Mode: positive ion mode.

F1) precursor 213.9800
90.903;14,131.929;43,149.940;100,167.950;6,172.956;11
Likely inorganic or metal-containing ion. Retention 8.1 min.

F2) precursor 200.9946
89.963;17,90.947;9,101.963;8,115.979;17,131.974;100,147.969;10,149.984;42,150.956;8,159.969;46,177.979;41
Likely inorganic or metal-containing ion. Retention 8.1 min.

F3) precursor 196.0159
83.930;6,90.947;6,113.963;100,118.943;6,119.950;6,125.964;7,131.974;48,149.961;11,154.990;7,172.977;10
Likely inorganic or metal-containing ion. Retention 8.1 min.

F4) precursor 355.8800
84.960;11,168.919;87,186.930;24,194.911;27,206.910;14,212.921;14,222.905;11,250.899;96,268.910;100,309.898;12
Likely inorganic or metal-containing ion. Retention 8.1 min.

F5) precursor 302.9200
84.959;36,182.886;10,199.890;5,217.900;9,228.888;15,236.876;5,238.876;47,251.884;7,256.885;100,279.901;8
Likely inorganic or metal-containing ion. Retention 8.1 min.

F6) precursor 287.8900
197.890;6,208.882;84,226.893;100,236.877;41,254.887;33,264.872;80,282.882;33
Likely inorganic or metal-containing ion. Retention 8.1 min.

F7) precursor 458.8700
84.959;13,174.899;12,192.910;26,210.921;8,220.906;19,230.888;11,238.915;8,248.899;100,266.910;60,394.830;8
Likely inorganic or metal-containing ion. Retention 8.1 min.

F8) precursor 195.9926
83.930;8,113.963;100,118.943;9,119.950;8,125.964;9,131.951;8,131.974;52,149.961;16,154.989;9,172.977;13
Likely inorganic or metal-containing ion. Retention 8.2 min.

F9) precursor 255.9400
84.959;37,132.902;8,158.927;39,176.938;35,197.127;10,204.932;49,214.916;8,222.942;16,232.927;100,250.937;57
Likely inorganic or metal-containing ion. Retention 8.2 min.

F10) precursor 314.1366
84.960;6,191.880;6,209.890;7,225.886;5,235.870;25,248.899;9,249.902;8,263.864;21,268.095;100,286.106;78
Mass differences fit C2H4 to 286.106, C2H6O to 268.095. [M+H]+ of C18H19NO4; best candidate, uncertain: Coumarin 314, CCOC(=O)c1cc2cc3c4c(c2oc1=O)CCCN4CCC3. Class: Coumarins and derivatives. Retention 8.2 min.
Candidates for C18H19NO4 [M+H]+, with the chance of each: Coumarin 314, CCOC(=O)c1cc2cc3c4c(c2oc1=O)CCCN4CCC3 (0.65); not listed (0.35)

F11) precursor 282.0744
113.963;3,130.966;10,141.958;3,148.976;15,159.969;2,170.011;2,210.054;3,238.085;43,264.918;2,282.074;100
Mass differences fit CO2 to 238.085. Retention 8.2 min.

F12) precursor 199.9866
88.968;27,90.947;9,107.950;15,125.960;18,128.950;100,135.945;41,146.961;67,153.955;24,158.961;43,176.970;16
Likely inorganic or metal-containing ion. Retention 8.4 min.

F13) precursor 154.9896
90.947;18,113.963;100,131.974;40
Likely inorganic or metal-containing ion. Retention 8.6 min.

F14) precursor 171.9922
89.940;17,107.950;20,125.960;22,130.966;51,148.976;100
Likely inorganic or metal-containing ion. Retention 8.6 min.

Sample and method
MS platform: Q Exactive
Preparation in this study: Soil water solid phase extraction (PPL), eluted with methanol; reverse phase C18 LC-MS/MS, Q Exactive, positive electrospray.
Run type: pooled QC
Method: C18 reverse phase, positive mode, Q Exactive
Title: Soil DOM
Keywords: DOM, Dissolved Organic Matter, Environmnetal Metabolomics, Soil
